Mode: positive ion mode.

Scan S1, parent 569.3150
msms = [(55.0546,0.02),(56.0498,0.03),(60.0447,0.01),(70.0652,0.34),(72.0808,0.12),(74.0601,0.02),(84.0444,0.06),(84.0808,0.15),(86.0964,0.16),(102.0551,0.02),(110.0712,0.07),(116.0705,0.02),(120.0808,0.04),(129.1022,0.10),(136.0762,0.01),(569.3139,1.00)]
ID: Tentative formulas, best first: C31H45N4O4S+ (score 0.21, explains 98%); C23H41N10O7+ (score 0.10, explains 98%). Low-mass fragments fit 129.1022 C6H13N2O+, 120.0808 C8H10N+, 116.0705 C5H10NO2+, 110.0712 C5H8N3+, 86.0964 C5H12N+, 84.0808 C5H10N+, 84.0444 C4H6NO+, 72.0808 C4H10N+, 70.0652 C4H8N+, 56.0498 C3H6N+, 55.0546 C4H7+. Commonly read as 110.0712 (histidine immonium), 86.0964 (leucine or isoleucine immonium), 84.0808 (lysine or pipecolate immonium), though other structures fit. Elutes at 2.3 min.

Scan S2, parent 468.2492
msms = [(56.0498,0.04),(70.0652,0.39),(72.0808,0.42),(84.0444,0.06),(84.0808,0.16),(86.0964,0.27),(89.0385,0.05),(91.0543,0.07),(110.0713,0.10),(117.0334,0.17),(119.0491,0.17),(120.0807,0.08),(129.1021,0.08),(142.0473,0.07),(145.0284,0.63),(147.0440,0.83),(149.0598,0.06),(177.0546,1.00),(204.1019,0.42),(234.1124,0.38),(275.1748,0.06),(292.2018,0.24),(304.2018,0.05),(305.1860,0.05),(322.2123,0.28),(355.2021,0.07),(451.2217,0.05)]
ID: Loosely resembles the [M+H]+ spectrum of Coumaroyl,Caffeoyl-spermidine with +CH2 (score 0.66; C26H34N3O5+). Tentative formulas, best first: C26H34N3O5+ (score 0.90, explains 97%). If right, neutral C26H33N3O5, [M+H]+. If C26H34N3O5+: fragments: 451.2217 C26H31N2O5+, 355.2021 C21H27N2O3+, 322.2123 C17H28N3O3+, 305.1860 C17H25N2O3+, 304.2018 C17H26N3O2+, 292.2018 C16H26N3O2+, 275.1748 C16H23N2O2+, 234.1124 C13H16NO3+, 204.1019 C12H14NO2+, 177.0546 C10H9O3+, 149.0598 C9H9O2+, 147.0440 C9H7O2+, 145.0284 C9H5O2+, 129.1021 C6H13N2O+, 120.0807 C8H10N+, 119.0491 C8H7O+, 117.0334 C8H5O+, 110.0713 C5H8N3+, 91.0543 C7H7+, 89.0385 C7H5+, 86.0964 C5H12N+, 84.0808 C5H10N+, 84.0444 C4H6NO+, 72.0808 C4H10N+, 70.0652 C4H8N+, 56.0498 C3H6N+. Elutes at 2.3 min.

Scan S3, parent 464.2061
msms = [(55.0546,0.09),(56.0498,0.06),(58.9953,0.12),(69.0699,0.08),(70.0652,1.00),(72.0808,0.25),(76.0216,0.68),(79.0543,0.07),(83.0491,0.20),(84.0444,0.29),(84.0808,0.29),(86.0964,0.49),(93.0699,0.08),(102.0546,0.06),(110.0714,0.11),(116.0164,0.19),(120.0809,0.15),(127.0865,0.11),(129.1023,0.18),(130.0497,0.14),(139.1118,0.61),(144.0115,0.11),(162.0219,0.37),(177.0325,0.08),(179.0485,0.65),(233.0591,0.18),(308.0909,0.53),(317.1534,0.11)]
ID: Likely 4-hydroxynonenal glutathione, CCCCCC(O)C(CC=O)SCC(NC(=O)CCC(N)C(=O)O)C(=O)NCC(=O)O or a close isomer (C19H33N3O8S, [M+H]+). Class: Carboxylic acids and derivatives. Estimated probability 0.84. Elutes at 2.3 min.
Peaks:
- 55.0546: C4H7+
- 56.0498: C3H6N+
- 58.9953: C2H3S+
- 69.0699: C5H9+
- 70.0652: C4H8N+
- 72.0808: C4H10N+
- 76.0216: C2H6NS+
- 79.0543: C6H7+
- 83.0491: C5H7O+
- 84.0444: C4H6NO+
- 84.0808: C5H10N+
- 86.0964: C5H12N+
- 93.0699: C7H9+
- 102.0546: C4H8NO2+
- 110.0714: C5H8N3+
- 116.0164: C4H6NOS+
- 120.0809: C8H10N+
- 127.0865: C6H11N2O+
- 129.1023: C6H13N2O+
- 130.0497: C5H8NO3+
- 139.1118: C9H15O+
- 144.0115: C5H6NO2S+
- 162.0219: C5H8NO3S+
- 308.0909: C10H18N3O6S+
- 317.1534: C14H25N2O4S+
Structure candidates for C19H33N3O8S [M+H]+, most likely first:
- 0.30 GSHNA, CCCCCC1OC(O)CC1SCC(NC(=O)CCC(N)C(=O)O)C(=O)NCC(=O)O
- 0.29 4-hydroxynonenal glutathione, CCCCCC(O)C(CC=O)SCC(NC(=O)CCC(N)C(=O)O)C(=O)NCC(=O)O
- 0.41 other

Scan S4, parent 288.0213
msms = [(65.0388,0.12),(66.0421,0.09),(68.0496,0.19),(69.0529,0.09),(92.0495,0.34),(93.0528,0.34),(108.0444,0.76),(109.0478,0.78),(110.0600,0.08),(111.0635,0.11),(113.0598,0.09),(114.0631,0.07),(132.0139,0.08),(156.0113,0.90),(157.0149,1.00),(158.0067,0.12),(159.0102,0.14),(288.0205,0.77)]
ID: Ion C10H11ClN3O3S+, likely [M+H]+ of C10H10ClN3O3S; structure open. A better scan would help confirm this. Estimated probability 0.73. Elutes at 2.3 min.
Peaks:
- 65.0388: C5H5+
- 68.0496: C4H6N+
- 92.0495: C6H6N+
- 108.0444: C6H6NO+
- 110.0600: C6H8NO+
- 113.0598: C6H9O2+
- 156.0113: C6H6NO2S+
- 159.0102: C6H7O3S+
- 288.0205: C10H11ClN3O3S+ (precursor)
Structure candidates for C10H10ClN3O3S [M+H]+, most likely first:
- 0.47 Cc1onc(NS(=O)(=O)c2ccc(N)cc2)c1Cl
- 0.53 other

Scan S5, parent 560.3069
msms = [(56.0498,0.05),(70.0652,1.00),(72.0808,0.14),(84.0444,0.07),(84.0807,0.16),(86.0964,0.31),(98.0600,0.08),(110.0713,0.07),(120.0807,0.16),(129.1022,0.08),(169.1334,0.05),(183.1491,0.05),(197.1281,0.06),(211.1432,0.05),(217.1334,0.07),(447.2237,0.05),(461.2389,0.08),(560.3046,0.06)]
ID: Tentative formulas, best first: C28H42N5O7+ (score 0.12, explains 97%). Low-mass fragments fit 129.1022 C6H13N2O+, 120.0807 C8H10N+, 110.0713 C5H8N3+, 98.0600 C5H8NO+, 86.0964 C5H12N+, 84.0807 C5H10N+, 84.0444 C4H6NO+, 72.0808 C4H10N+, 70.0652 C4H8N+. Commonly read as 120.0807 (phenylalanine immonium), 86.0964 (leucine or isoleucine immonium), 84.0807 (lysine or pipecolate immonium), though other structures fit. Elutes at 2.3 min.

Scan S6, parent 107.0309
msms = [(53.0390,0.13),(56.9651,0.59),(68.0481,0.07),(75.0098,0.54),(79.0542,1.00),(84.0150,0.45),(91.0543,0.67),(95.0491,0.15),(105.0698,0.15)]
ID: No confident match or formula. Elutes at 2.3 min.

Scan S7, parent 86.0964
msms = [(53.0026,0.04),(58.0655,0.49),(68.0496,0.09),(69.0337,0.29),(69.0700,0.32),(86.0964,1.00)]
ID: Ion C5H12N+, likely [M+H]+ of C5H11N; structure open. Estimated probability 0.77. Elutes at 2.4 min.
Peaks:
- 58.0655: C3H8N+ (C2H4 lost)
- 69.0700: C5H9+ (NH3 lost)
- 86.0964: C5H12N+ (precursor)

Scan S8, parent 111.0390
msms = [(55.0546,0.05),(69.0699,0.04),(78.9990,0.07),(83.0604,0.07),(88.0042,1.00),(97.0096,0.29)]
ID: Unassigned. Elutes at 2.4 min.

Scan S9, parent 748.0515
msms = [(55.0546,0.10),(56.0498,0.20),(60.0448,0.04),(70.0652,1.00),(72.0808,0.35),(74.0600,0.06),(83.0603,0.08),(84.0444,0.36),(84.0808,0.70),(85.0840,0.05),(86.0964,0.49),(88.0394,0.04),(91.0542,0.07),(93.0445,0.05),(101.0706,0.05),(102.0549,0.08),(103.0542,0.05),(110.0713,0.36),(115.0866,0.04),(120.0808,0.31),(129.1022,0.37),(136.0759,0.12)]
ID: Low-mass fragments fit 136.0759 C8H10NO+, 129.1022 C6H13N2O+, 120.0808 C8H10N+, 110.0713 C5H8N3+, 102.0549 C4H8NO2+, 91.0542 C7H7+, 86.0964 C5H12N+, 84.0808 C5H10N+, 84.0444 C4H6NO+, 83.0603 C4H7N2+, 74.0600 C3H8NO+, 72.0808 C4H10N+, 70.0652 C4H8N+, 56.0498 C3H6N+, 55.0546 C4H7+. Commonly read as 120.0808 (phenylalanine immonium), 110.0713 (histidine immonium), 86.0964 (leucine or isoleucine immonium), though other structures fit. Elutes at 2.4 min.

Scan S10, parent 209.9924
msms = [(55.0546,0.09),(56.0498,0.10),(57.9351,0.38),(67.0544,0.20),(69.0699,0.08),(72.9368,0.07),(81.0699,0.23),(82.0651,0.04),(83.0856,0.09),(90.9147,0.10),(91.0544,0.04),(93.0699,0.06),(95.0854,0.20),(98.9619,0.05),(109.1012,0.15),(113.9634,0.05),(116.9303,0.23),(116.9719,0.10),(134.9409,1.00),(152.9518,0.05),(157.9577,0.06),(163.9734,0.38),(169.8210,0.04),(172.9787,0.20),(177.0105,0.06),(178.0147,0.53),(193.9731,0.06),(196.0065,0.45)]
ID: Reads as inorganic or metal-containing ion. Estimated probability 0.80. Elutes at 2.4 min.

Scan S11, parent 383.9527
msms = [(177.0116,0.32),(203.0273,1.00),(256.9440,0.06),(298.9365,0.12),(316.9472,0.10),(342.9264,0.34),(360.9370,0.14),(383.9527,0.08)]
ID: Reads as inorganic or metal-containing ion. Estimated probability 0.80. Elutes at 2.4 min.

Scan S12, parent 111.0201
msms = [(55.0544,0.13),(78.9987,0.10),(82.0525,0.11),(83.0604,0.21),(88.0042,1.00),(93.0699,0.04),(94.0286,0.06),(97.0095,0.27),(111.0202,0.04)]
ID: Unassigned. Elutes at 2.4 min.

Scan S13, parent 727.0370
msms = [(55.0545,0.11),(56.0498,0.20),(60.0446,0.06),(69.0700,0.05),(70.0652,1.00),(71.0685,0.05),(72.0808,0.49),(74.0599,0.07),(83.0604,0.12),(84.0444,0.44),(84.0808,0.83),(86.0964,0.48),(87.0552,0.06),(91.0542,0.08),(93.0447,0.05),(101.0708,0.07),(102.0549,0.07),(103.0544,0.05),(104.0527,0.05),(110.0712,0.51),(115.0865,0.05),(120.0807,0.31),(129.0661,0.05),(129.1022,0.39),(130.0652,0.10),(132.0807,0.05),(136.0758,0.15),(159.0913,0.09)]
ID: Low-mass fragments fit 159.0913 C10H11N2+, 136.0758 C8H10NO+, 130.0652 C9H8N+, 129.1022 C6H13N2O+, 120.0807 C8H10N+, 110.0712 C5H8N3+, 102.0549 C4H8NO2+, 101.0708 C4H9N2O+, 93.0447 C5H5N2+, 91.0542 C7H7+, 87.0552 C3H7N2O+, 86.0964 C5H12N+, 84.0808 C5H10N+, 84.0444 C4H6NO+, 83.0604 C4H7N2+, 74.0599 C3H8NO+, 72.0808 C4H10N+, 70.0652 C4H8N+, 69.0700 C5H9+, 60.0446 C2H6NO+, 56.0498 C3H6N+, 55.0545 C4H7+. Commonly read as 136.0758 (tyrosine immonium), 120.0807 (phenylalanine immonium), 110.0712 (histidine immonium), though other structures fit. Elutes at 2.4 min.

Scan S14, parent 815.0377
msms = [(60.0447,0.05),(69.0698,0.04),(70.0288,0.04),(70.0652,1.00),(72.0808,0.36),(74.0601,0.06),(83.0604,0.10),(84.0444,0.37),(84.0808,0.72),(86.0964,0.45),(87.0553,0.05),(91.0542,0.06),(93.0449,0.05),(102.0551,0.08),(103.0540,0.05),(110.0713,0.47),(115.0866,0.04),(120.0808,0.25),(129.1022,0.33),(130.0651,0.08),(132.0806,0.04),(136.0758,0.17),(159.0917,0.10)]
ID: Low-mass fragments fit 159.0917 C10H11N2+, 136.0758 C8H10NO+, 130.0651 C9H8N+, 129.1022 C6H13N2O+, 120.0808 C8H10N+, 110.0713 C5H8N3+, 103.0540 C8H7+, 102.0551 C4H8NO2+, 93.0449 C5H5N2+, 91.0542 C7H7+, 87.0553 C3H7N2O+, 86.0964 C5H12N+, 84.0808 C5H10N+, 84.0444 C4H6NO+, 83.0604 C4H7N2+, 74.0601 C3H8NO+, 72.0808 C4H10N+, 70.0652 C4H8N+. Commonly read as 136.0758 (tyrosine immonium), 120.0808 (phenylalanine immonium), 110.0713 (histidine immonium), though other structures fit. Elutes at 2.4 min.

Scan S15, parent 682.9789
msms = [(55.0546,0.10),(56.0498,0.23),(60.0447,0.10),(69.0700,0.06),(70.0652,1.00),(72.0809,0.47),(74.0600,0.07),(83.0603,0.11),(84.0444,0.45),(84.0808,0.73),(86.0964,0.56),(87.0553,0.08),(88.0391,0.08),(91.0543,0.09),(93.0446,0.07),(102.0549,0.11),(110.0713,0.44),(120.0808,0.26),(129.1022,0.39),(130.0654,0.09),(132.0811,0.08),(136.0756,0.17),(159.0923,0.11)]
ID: Low-mass fragments fit 136.0756 C8H10NO+, 132.0811 C9H10N+, 130.0654 C9H8N+, 129.1022 C6H13N2O+, 120.0808 C8H10N+, 110.0713 C5H8N3+, 102.0549 C4H8NO2+, 93.0446 C5H5N2+, 91.0543 C7H7+, 88.0391 C3H6NO2+, 87.0553 C3H7N2O+, 86.0964 C5H12N+, 84.0808 C5H10N+, 84.0444 C4H6NO+, 83.0603 C4H7N2+, 74.0600 C3H8NO+, 72.0809 C4H10N+, 70.0652 C4H8N+, 69.0700 C5H9+, 60.0447 C2H6NO+, 56.0498 C3H6N+, 55.0546 C4H7+. Commonly read as 136.0756 (tyrosine immonium), 120.0808 (phenylalanine immonium), 110.0713 (histidine immonium), though other structures fit. Elutes at 2.4 min.

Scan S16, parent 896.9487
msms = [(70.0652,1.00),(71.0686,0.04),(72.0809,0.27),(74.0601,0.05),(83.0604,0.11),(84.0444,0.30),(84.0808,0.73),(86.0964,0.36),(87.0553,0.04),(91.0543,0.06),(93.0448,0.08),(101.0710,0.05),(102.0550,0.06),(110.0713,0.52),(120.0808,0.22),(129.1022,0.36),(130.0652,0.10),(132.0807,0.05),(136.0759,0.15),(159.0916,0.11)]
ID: Low-mass fragments fit 159.0916 C10H11N2+, 136.0759 C8H10NO+, 132.0807 C9H10N+, 130.0652 C9H8N+, 129.1022 C6H13N2O+, 120.0808 C8H10N+, 110.0713 C5H8N3+, 102.0550 C4H8NO2+, 93.0448 C5H5N2+, 91.0543 C7H7+, 86.0964 C5H12N+, 84.0808 C5H10N+, 84.0444 C4H6NO+, 83.0604 C4H7N2+, 74.0601 C3H8NO+, 72.0809 C4H10N+, 70.0652 C4H8N+. Commonly read as 136.0759 (tyrosine immonium), 120.0808 (phenylalanine immonium), 110.0713 (histidine immonium), though other structures fit. Elutes at 2.4 min.

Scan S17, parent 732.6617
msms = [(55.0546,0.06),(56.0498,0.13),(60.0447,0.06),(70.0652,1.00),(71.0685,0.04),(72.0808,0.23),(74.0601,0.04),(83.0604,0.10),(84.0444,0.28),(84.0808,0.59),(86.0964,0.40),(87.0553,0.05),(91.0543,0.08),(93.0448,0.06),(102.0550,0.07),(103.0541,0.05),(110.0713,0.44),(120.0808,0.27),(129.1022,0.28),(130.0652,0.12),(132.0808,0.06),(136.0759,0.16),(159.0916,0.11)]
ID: Tentative formulas, best first: C45H86N3O4+ (score 0.15, explains 100%). Low-mass fragments fit 159.0916 C10H11N2+, 136.0759 C8H10NO+, 132.0808 C9H10N+, 130.0652 C9H8N+, 129.1022 C6H13N2O+, 120.0808 C8H10N+, 110.0713 C5H8N3+, 102.0550 C4H8NO2+, 93.0448 C5H5N2+, 91.0543 C7H7+, 86.0964 C5H12N+, 84.0808 C5H10N+, 84.0444 C4H6NO+, 83.0604 C4H7N2+, 72.0808 C4H10N+, 70.0652 C4H8N+, 60.0447 C2H6NO+, 56.0498 C3H6N+, 55.0546 C4H7+. Commonly read as 136.0759 (tyrosine immonium), 120.0808 (phenylalanine immonium), 110.0713 (histidine immonium), though other structures fit. Elutes at 2.4 min.

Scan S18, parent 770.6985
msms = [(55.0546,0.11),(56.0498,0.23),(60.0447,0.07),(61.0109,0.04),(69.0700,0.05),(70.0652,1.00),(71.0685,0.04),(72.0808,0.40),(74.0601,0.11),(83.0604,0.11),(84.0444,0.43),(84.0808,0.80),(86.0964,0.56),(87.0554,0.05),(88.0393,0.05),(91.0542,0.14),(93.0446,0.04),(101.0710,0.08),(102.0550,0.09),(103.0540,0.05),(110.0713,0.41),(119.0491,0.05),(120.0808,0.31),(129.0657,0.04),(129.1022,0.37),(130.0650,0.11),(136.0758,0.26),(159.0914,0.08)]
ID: Low-mass fragments fit 159.0914 C10H11N2+, 136.0758 C8H10NO+, 130.0650 C9H8N+, 129.1022 C6H13N2O+, 120.0808 C8H10N+, 110.0713 C5H8N3+, 103.0540 C8H7+, 102.0550 C4H8NO2+, 101.0710 C4H9N2O+, 91.0542 C7H7+, 87.0554 C3H7N2O+, 86.0964 C5H12N+, 84.0808 C5H10N+, 84.0444 C4H6NO+, 83.0604 C4H7N2+, 74.0601 C3H8NO+, 72.0808 C4H10N+, 70.0652 C4H8N+, 60.0447 C2H6NO+, 56.0498 C3H6N+, 55.0546 C4H7+. Commonly read as 136.0758 (tyrosine immonium), 120.0808 (phenylalanine immonium), 110.0713 (histidine immonium), though other structures fit. Elutes at 2.4 min.

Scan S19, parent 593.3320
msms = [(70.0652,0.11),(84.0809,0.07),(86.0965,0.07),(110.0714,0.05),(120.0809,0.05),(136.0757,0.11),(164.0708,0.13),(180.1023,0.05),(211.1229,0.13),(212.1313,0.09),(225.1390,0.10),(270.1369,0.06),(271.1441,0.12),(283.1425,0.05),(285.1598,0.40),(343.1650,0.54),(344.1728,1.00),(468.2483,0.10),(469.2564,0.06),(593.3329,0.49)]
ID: Ion C33H45N4O6+, likely [M+H]+ of C33H44N4O6; structure open. Class: Tetrapyrroles and derivatives. Estimated probability 0.73. Elutes at 2.5 min.
Peaks:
- 70.0652: C4H8N+
- 84.0809: C5H10N+
- 86.0965: C5H12N+
- 110.0714: C5H8N3+
- 120.0809: C8H10N+
- 136.0757: C8H10NO+
- 164.0708: C9H10NO2+
- 180.1023: C10H14NO2+
- 211.1229: C14H15N2+
- 225.1390: C15H17N2+
- 271.1441: C16H19N2O2+
- 285.1598: C17H21N2O2+
- 343.1650: C19H23N2O4+
- 344.1728: C19H24N2O4+•
- 468.2483: C26H34N3O5+
- 593.3329: C33H45N4O6+ (precursor)
Structure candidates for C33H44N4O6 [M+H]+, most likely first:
- 0.17 CCC1=C(C)C(CC2=NC(=Cc3[nH]c(CC4NC(=O)C(C)C4CC)c(C)c3CCC(=O)O)C(CCC(=O)O)=C2C)NC1=O (in silico)
- 0.83 other

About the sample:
Sample origin: Mus musculus
Mass spectrometer: Q Exactive
Preparation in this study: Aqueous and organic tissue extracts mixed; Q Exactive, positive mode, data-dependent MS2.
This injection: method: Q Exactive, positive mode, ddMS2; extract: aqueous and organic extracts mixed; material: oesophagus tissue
Dataset: Mice GIMap Oesophagus Positive
Accession: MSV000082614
